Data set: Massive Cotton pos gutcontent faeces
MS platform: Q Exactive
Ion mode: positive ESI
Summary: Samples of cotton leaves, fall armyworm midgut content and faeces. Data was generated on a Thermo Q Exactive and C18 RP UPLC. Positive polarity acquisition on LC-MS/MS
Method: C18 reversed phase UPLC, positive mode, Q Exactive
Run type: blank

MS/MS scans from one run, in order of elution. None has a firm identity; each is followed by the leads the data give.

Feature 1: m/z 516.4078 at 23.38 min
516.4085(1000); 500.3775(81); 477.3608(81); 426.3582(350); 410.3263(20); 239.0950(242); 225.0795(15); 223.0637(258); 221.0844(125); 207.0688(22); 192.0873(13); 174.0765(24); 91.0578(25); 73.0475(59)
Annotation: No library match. Tentative formulas, best first: C29H58NO4S+, score 0.28.

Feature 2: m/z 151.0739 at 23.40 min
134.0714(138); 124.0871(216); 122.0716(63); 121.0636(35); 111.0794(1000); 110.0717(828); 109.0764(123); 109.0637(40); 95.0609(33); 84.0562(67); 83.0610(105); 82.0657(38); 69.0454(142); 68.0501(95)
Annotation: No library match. Formula: undetermined. Fragments with one fitting formula: 134.0714 C7H8N3+, 122.0716 C6H8N3+, 110.0717 C5H8N3+, 109.0764 C6H9N2+, 84.0562 C3H6N3+, 83.0610 C4H7N2+.

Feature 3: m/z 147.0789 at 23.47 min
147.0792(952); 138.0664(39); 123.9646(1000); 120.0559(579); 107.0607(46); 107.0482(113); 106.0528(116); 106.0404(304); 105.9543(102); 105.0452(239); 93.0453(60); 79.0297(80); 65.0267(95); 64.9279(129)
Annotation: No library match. Formula: undetermined. Fragments with one fitting formula: 120.0559 C6H6N3+, 106.0404 C5H4N3+, 105.0452 C6H5N2+, 93.0453 C5H5N2+, 79.0297 C4H3N2+.

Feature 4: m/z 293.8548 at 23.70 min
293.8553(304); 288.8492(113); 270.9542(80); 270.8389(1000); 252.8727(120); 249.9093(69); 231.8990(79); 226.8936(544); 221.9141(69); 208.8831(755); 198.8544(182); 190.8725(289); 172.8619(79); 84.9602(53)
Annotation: Reads as inorganic or metal-containing ion.

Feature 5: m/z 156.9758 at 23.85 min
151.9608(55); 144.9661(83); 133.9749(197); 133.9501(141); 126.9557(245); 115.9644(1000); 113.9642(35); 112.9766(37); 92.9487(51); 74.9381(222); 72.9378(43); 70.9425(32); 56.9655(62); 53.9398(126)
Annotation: Reads as inorganic or metal-containing ion.

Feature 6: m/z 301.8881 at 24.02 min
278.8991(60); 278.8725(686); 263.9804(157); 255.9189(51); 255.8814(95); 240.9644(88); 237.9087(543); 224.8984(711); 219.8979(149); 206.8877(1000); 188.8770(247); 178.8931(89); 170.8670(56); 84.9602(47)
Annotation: Reads as inorganic or metal-containing ion.

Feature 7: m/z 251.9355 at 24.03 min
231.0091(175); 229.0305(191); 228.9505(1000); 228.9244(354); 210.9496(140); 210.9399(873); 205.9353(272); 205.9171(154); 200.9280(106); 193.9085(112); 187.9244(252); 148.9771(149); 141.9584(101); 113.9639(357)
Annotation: Reads as inorganic or metal-containing ion.

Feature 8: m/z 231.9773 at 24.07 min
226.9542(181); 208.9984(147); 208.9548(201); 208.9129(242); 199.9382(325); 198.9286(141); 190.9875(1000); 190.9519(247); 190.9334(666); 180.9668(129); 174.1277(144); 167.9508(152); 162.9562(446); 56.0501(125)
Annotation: Reads as inorganic or metal-containing ion.

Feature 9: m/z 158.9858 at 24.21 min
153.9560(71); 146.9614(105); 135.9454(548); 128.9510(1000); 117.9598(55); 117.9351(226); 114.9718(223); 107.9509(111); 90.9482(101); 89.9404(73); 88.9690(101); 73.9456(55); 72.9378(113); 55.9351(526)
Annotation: Reads as inorganic or metal-containing ion.

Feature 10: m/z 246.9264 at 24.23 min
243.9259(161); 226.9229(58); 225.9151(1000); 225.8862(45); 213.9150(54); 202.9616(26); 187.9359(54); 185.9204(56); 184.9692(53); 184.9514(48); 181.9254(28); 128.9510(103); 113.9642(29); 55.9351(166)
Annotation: Reads as inorganic or metal-containing ion.

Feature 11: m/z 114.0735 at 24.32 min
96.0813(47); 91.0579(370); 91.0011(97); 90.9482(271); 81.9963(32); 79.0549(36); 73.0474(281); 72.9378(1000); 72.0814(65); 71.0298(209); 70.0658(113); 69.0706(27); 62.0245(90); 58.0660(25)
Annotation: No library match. Formula: undetermined.

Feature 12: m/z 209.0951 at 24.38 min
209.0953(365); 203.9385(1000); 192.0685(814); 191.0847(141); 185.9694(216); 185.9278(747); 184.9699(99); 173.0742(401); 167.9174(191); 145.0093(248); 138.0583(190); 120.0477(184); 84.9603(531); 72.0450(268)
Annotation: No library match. Formula: undetermined. Losses from the precursor: NH3 to 192.0685, H2O to 191.0847, 2 H2O to 173.0742. Fragments with one fitting formula: 72.0450 C3H6NO+.

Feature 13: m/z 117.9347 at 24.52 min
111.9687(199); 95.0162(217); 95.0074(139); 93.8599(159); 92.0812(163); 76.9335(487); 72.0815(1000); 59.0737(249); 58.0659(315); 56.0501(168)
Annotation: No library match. Formula: undetermined.

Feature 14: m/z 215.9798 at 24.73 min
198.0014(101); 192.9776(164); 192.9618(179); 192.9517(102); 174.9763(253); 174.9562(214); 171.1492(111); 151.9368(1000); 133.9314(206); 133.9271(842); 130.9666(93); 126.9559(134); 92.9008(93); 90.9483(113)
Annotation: Reads as inorganic or metal-containing ion.

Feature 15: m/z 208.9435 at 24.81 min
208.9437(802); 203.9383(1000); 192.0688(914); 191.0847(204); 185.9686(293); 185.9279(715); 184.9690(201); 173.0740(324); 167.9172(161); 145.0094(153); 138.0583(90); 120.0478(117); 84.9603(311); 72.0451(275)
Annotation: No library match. Formula: undetermined.

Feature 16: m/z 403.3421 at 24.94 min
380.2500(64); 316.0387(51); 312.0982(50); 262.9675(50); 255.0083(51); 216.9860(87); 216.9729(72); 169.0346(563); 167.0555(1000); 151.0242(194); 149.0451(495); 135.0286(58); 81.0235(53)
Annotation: Reads as siloxane background ion.
